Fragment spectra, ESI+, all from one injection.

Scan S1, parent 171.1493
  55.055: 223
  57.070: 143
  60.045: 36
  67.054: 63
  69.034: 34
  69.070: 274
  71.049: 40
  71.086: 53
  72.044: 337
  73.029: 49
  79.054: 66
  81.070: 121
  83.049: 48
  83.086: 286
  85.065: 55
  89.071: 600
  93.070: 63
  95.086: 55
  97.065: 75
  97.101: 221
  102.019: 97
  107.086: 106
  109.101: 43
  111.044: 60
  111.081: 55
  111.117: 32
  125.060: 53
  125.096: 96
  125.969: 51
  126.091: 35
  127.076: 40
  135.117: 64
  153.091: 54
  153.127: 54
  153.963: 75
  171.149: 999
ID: Likely formula C9H18N2O ([M+H]+, ion C9H19N2O+). This scan alone may not settle the call. (p = 0.86). Observed at 6 s.
Annotated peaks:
55.055 C4H7+ (loss of C5H12N2O)
57.070 C4H9+ (loss of C5H10N2O)
60.045 C2H6NO+ (loss of C7H13N)
67.054 C5H7+ (loss of C4H12N2O)
69.034 C4H5O+ (loss of C5H14N2)
69.070 C5H9+ (loss of C4H10N2O)
71.049 C4H7O+ (loss of C5H12N2)
71.086 C5H11+ (loss of C4H8N2O)
72.044 C3H6NO+ (loss of C6H13N)
79.054 C6H7+ (loss of C3H12N2O)
81.070 C6H9+ (loss of C3H10N2O)
83.049 C5H7O+ (loss of C4H12N2)
83.086 C6H11+ (loss of C3H8N2O)
85.065 C5H9O+ (loss of C4H10N2)
89.071 C3H9N2O+ (loss of C6H10)
93.070 C7H9+ (loss of C2H10N2O)
95.086 C7H11+ (loss of C2H8N2O)
97.065 C6H9O+ (loss of C3H10N2)
97.101 C7H13+ (loss of C2H6N2O)
107.086 C8H11+ (loss of CH8N2O)
109.101 C8H13+ (loss of CH6N2O)
111.081 C7H11O+ (loss of C2H8N2)
111.117 C8H15+ (loss of CH4N2O)
125.096 C8H13O+ (loss of CH6N2)
126.091 C7H12NO+ (loss of C2H7N)
171.149 precursor
Possible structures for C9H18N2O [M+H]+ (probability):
3-Cyclohexyl-1,1-dimethylurea, CN(C)C(=O)NC1CCCCC1 (0.36)
something else (0.64)

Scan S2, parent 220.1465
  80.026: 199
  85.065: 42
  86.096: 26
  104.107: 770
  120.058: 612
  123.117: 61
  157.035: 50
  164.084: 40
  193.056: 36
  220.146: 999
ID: Likely formula C11H22ClNO ([M+H]+, ion C11H23ClNO+). (p = 0.73). Observed at 17 s.
Annotated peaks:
80.026 C2H7ClN+ (loss of C9H16O)
85.065 C5H9O+ (loss of C6H14ClN)
104.107 C5H14NO+ (loss of C6H9Cl)
120.058 C5H11ClN+ (loss of C6H12O)
123.117 C9H15+ (loss of C2H8ClNO)
164.084 C7H15ClNO+ (loss of C4H8)
220.146 precursor
Possible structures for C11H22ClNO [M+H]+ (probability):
CC1(C)CC(O)CC(C)(C)N1CCCl (in silico) (0.16)
something else (0.84)

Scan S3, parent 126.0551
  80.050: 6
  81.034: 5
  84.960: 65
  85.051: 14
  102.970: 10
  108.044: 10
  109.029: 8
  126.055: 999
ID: Likely formula C6H7NO2 ([M+H]+, ion C6H8NO2+). Observed at 17 s.

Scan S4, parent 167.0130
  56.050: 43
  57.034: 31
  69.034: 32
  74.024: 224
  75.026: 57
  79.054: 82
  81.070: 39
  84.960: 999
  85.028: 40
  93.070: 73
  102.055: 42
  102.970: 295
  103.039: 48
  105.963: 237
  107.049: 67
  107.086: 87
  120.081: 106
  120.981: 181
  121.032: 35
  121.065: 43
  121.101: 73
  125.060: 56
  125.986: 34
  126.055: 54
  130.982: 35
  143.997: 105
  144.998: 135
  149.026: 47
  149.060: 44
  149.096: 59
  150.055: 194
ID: Reads as inorganic or metal-containing ion. This scan alone may not settle the call. (p = 0.77). Observed at 20 s.

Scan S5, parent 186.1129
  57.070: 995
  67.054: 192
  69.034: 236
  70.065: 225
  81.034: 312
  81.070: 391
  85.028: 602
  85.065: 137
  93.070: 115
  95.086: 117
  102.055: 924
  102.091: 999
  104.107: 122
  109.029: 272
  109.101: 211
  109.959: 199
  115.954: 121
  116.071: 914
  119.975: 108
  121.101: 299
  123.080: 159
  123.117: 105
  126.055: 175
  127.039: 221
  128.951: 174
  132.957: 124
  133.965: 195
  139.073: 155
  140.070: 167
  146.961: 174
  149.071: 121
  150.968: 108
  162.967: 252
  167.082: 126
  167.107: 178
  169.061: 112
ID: Likely formula C9H15NO3 ([M+H]+, ion C9H16NO3+). (p = 0.77). Observed at 21 s.
Annotated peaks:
57.070 C4H9+ (loss of C5H7NO3)
67.054 C5H7+ (loss of C4H9NO3)
69.034 C4H5O+ (loss of C5H11NO2)
70.065 C4H8N+ (loss of C5H8O3)
81.034 C5H5O+ (loss of C4H11NO2)
81.070 C6H9+ (loss of C3H7NO3)
85.028 C4H5O2+ (loss of C5H11NO)
85.065 C5H9O+ (loss of C4H7NO2)
93.070 C7H9+ (loss of C2H7NO3)
95.086 C7H11+ (loss of C2H5NO3)
102.055 C4H8NO2+ (loss of C5H8O)
102.091 C5H12NO+ (loss of C4H4O2)
104.107 C5H14NO+ (loss of C4H2O2)
109.029 C6H5O2+ (loss of C3H11NO)
109.101 C8H13+ (loss of CH3NO3)
116.071 C5H10NO2+ (loss of C4H6O)
123.080 C8H11O+ (loss of CH5NO2)
126.055 C6H8NO2+ (loss of C3H8O)
127.039 C6H7O3+ (loss of C3H9N)
140.070 C7H10NO2+ (loss of C2H6O)
Possible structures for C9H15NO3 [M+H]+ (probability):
CC(=O)CC(=O)NC(=O)CC(C)C (in silico) (0.07)
2-methyl-N-(3-oxobutanoyl)butanamide, CCC(C)C(=O)NC(=O)CC(C)=O (0.06)
N-(3-oxobutanoyl)pentanamide, CCCCC(=O)NC(=O)CC(C)=O (0.04)
something else (0.83)

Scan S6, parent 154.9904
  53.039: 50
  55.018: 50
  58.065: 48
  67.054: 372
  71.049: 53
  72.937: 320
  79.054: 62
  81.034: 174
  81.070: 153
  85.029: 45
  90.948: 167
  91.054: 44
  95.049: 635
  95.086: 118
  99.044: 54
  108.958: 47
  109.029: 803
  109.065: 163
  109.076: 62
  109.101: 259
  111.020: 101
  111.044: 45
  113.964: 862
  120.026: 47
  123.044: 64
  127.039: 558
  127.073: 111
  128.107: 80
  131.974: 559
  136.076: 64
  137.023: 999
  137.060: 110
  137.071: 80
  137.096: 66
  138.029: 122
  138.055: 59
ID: Likely iron adduct ion: FeC4H7N2O+. (p = 0.93). Observed at 22 s.

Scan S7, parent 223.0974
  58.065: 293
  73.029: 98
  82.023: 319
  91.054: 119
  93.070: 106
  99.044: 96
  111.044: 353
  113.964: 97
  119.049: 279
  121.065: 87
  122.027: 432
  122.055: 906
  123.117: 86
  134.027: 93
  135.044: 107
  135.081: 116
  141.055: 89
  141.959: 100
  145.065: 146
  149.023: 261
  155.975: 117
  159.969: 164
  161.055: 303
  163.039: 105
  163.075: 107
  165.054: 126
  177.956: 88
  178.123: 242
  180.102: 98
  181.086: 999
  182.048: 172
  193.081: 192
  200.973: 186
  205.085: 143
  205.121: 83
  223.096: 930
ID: Likely formula C12H14O4 ([M+H]+, ion C12H15O4+). Observed at 24 s.

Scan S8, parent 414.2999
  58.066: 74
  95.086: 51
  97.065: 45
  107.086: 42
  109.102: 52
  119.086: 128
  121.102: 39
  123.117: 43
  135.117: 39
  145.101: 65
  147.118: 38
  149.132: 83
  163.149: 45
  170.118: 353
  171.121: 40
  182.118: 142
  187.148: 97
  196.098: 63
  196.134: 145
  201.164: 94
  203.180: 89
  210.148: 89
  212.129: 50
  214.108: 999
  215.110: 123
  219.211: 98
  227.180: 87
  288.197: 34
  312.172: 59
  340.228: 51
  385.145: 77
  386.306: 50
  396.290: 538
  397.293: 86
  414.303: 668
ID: Losses from the precursor: H2O to 396.290. Fragments with one fitting formula: 170.118 C9H16NO2+, 149.132 C11H17+, 145.101 C11H13+, 119.086 C9H11+, 109.102 C8H13+, 95.086 C7H11+, 58.066 C3H8N+. Observed at 25 s.

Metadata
Organism or sample type: Alternaria
Acquired on: Q Exactive
This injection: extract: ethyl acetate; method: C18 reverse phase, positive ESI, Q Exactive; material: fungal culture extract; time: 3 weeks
Project: Chemical and Genetic Fungal Diversity
